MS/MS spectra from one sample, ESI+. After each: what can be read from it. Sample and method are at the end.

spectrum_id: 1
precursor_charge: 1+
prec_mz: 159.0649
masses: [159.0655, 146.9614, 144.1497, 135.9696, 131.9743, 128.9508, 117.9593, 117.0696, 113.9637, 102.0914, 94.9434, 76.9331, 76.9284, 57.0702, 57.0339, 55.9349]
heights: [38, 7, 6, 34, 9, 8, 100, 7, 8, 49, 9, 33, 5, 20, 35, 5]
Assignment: Ion formula probably C7H11O4+. This scan alone may not settle the call. Observed at 377 s.

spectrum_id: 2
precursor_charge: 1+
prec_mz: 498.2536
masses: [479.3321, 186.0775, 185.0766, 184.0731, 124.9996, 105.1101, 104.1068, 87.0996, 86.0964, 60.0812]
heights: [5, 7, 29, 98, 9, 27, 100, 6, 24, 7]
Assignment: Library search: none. No confident formula. By mass alone: 104.1068 C5H14NO+, 86.0964 C5H12N+, 60.0812 C3H10N+. Possible markers: 104.1068 (choline). Observed at 372 s.

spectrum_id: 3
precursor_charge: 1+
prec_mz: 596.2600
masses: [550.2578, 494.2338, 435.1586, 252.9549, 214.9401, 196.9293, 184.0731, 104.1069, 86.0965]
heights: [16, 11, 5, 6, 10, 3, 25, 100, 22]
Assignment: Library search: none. No confident formula. By mass alone: 104.1069 C5H14NO+, 86.0965 C5H12N+. Possible markers: 104.1069 (choline). Observed at 375 s.

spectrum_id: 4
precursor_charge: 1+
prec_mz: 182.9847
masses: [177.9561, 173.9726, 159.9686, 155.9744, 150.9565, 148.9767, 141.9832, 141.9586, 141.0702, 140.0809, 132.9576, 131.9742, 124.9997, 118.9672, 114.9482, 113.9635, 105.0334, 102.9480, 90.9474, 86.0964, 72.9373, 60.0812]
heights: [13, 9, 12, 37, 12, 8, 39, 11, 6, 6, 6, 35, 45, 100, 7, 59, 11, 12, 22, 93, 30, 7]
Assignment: Likely inorganic or metal-containing ion. Observed at 377 s.

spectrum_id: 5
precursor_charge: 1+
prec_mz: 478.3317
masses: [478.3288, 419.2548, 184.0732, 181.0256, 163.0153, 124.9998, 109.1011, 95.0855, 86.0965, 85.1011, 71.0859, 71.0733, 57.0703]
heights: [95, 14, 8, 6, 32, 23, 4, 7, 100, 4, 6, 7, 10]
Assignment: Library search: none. No confident formula. By mass alone: 95.0855 C7H11+, 86.0965 C5H12N+, 71.0859 C5H11+, 57.0703 C4H9+. Observed at 372 s.

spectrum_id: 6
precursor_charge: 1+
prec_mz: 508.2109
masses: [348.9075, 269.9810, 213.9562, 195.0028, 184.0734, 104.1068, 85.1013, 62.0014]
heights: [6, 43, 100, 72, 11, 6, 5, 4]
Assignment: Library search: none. Tentative formulas, best first: C18H35N3NaO12+, score 0.20. By mass alone: 104.1068 C5H14NO+. Observed at 372 s.

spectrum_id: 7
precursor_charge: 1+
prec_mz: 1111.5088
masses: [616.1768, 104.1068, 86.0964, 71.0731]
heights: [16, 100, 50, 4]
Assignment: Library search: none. No confident formula. By mass alone: 104.1068 C5H14NO+, 86.0964 C5H12N+. Possible markers: 104.1068 (choline), 86.0964 (leucine or isoleucine immonium). Observed at 374 s.

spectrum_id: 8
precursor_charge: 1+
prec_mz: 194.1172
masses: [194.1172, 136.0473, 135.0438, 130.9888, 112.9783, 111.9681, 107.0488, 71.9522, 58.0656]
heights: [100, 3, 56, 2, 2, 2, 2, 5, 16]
ion: ["precursor", null, "C8H7O2+", null, null, null, "C7H7O+", null, "C3H8N+"]
Assignment: C11H16NO2+; most likely C11H16NO2 as [M]+. No structure assigned. Observed at 375 s.
Candidates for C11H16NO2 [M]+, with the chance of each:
- (4-carboxyphenyl)methyl-trimethylazanium, C[N+](C)(C)Cc1ccc(C(=O)O)cc1, p=0.48
- (3-carboxyphenyl)methyl-trimethylazanium, C[N+](C)(C)Cc1cccc(C(=O)O)c1, p=0.03
- none of these, p=0.49

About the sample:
Organism: Mus musculus
Mass spectrometer: Q Exactive
Preparation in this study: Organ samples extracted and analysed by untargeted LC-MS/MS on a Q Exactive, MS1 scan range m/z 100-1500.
Run details: material: lung; sex: female
Title: ABX 3D Mouse Plates 22-28
Keywords: 3DMouse
